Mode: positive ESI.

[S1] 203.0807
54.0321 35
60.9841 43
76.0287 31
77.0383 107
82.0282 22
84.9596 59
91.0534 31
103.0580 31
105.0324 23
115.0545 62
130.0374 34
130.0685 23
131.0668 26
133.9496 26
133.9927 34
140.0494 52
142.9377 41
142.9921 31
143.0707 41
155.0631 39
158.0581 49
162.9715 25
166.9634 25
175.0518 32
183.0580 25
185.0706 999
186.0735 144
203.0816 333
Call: Likely Vasicinone, O=c1c2ccccc2nc2n1CCC2O (C11H10N2O2, [M+H]+). This scan alone may not settle the call. Estimated probability 0.82. Observed at 1718 s.
Chance of each structure for C11H10N2O2 [M+H]+: Vasicinone, O=c1c2ccccc2nc2n1CCC2O: 0.82; something else: 0.18
Peaks: 77.0383 C6H5+ phenyl; 115.0545 C9H7+ (C2H4N2O2 lost); 140.0494 C10H6N+ (CH5NO2 lost); 185.0706 C11H9N2O+ (H2O lost); 203.0816 C11H11N2O2+ precursor

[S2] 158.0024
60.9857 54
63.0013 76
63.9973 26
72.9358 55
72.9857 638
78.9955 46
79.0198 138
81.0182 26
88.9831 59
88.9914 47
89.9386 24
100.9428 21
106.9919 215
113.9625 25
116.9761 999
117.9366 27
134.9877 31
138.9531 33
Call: Likely inorganic or metal-containing ion. Estimated probability 0.80. Observed at 1718 s.

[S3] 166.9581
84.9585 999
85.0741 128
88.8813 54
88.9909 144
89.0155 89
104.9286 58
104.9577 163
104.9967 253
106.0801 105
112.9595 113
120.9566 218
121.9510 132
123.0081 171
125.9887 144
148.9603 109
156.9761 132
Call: Likely inorganic or metal-containing ion. This scan alone may not settle the call. Estimated probability 0.66. Observed at 1718 s.

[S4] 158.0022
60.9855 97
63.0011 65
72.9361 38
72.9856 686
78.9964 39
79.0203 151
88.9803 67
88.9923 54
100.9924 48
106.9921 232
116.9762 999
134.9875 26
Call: Likely inorganic or metal-containing ion. Estimated probability 0.80. Observed at 1719 s.

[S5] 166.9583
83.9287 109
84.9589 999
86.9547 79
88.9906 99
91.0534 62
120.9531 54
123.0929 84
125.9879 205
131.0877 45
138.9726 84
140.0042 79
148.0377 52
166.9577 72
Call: Likely inorganic or metal-containing ion. Estimated probability 0.65. Observed at 1719 s.

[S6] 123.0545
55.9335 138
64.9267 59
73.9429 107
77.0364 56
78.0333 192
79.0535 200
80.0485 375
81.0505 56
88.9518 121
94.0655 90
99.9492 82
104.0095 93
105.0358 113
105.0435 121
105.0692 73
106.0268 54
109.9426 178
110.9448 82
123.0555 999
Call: Composition C6H7N2O+; not identified further. This scan alone may not settle the call. Observed at 1724 s.

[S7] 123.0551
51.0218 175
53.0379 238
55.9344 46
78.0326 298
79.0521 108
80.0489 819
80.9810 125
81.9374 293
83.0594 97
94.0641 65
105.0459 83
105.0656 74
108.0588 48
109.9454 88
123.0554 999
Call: Likely Nicotinamide, NC(=O)c1cccnc1 (C6H6N2O, [M+H]+). Observed at 1725 s.

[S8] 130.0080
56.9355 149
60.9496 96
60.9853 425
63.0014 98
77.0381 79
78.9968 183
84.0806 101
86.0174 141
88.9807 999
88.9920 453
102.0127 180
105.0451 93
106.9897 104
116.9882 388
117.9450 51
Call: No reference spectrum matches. No confident formula. Losses from the precursor: CO to 102.0127, CO2 to 86.0174. Observed at 1728 s.

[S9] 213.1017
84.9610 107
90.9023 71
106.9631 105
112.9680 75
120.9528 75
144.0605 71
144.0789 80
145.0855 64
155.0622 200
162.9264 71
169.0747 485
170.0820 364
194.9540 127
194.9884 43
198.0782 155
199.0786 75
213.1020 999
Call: Composition C13H13N2O+; not identified further. This scan alone may not settle the call. Observed at 1729 s.

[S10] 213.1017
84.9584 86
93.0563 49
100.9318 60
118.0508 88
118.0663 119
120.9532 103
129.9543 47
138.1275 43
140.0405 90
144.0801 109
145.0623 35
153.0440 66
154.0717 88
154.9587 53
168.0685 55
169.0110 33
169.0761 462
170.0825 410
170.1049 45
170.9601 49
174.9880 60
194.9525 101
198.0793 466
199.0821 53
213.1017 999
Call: Likely formula C13H12N2O ([M+H]+, ion C13H13N2O+). Observed at 1729 s.

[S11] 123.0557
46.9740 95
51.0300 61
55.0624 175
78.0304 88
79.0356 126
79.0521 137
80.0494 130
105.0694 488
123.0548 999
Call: Composition C6H7N2O+; not identified further. This scan alone may not settle the call. Observed at 1729 s.

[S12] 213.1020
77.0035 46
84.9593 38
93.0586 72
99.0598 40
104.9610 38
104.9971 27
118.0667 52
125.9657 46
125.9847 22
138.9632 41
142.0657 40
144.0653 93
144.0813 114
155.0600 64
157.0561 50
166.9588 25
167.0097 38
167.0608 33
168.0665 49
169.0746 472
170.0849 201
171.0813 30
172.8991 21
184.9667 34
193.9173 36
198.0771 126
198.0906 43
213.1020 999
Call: Composition C13H13N2O+; not identified further. This scan alone may not settle the call. Observed at 1730 s.

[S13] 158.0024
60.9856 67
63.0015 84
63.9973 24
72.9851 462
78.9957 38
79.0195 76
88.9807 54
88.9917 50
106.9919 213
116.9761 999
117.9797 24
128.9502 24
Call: Likely inorganic or metal-containing ion. Estimated probability 0.80. Observed at 1730 s.

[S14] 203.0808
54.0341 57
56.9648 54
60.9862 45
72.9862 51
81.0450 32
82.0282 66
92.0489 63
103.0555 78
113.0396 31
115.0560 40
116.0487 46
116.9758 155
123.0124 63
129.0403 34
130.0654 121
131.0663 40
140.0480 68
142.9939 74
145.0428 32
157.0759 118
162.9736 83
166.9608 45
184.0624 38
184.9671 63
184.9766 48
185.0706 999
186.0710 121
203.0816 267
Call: [M+H]+ of C11H10N2O2; best candidate, uncertain: Vasicinone, O=c1c2ccccc2nc2n1CCC2O. Estimated probability 0.58. Observed at 1730 s.
Chance of each structure for C11H10N2O2 [M+H]+: Vasicinone, O=c1c2ccccc2nc2n1CCC2O: 0.58; something else: 0.42
Peaks: 54.0341 C3H4N+ (C8H7NO2 lost); 82.0282 C4H4NO+ (C7H7NO lost); 92.0489 C6H6N+ (C5H5NO2 lost); 116.0487 C8H6N+ (C3H5NO2 lost); 130.0654 C9H8N+ (C2H3NO2 lost); 157.0759 C10H9N2+ (CH2O2 lost); 185.0706 C11H9N2O+ (H2O lost); 203.0816 C11H11N2O2+ precursor

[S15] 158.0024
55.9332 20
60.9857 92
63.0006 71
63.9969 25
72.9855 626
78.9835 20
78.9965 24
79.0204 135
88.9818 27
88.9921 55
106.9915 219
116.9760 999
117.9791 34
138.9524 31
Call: Likely inorganic or metal-containing ion. Estimated probability 0.80. Observed at 1731 s.

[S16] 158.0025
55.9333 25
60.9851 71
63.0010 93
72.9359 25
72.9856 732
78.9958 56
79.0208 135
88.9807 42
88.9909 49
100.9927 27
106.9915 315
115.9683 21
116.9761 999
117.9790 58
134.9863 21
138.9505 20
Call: Likely inorganic or metal-containing ion. Estimated probability 0.80. Observed at 1731 s.

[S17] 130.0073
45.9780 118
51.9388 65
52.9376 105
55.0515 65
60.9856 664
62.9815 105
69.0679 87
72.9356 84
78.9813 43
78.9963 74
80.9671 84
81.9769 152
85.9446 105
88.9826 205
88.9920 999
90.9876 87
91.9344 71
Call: Likely inorganic or metal-containing ion. Estimated probability 0.65. Observed at 1735 s.

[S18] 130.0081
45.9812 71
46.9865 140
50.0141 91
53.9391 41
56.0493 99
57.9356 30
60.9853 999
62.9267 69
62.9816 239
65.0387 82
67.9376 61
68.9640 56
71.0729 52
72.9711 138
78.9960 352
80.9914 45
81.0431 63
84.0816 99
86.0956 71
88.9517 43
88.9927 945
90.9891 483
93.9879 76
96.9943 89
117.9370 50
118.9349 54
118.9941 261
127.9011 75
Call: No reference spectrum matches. No confident formula. Small ions: 65.0387 C5H5+. Observed at 1737 s.

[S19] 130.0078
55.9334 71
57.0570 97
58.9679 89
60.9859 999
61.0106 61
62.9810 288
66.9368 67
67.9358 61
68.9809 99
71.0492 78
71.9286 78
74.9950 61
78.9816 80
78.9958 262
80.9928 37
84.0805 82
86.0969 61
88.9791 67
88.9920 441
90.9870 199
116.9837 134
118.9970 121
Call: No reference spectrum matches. No confident formula. Observed at 1738 s.

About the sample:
Source: Pseudomonas aeruginosa
Acquired on: timsTOF Pro
This injection: medium: LB medium; material: bacterial cell pellet; method: reversed-phase C18 LC-MS, ESI positive, timsTOF Pro; time: grown to OD600 about 2; extract: methanol; strain: isolate F2224
Dataset: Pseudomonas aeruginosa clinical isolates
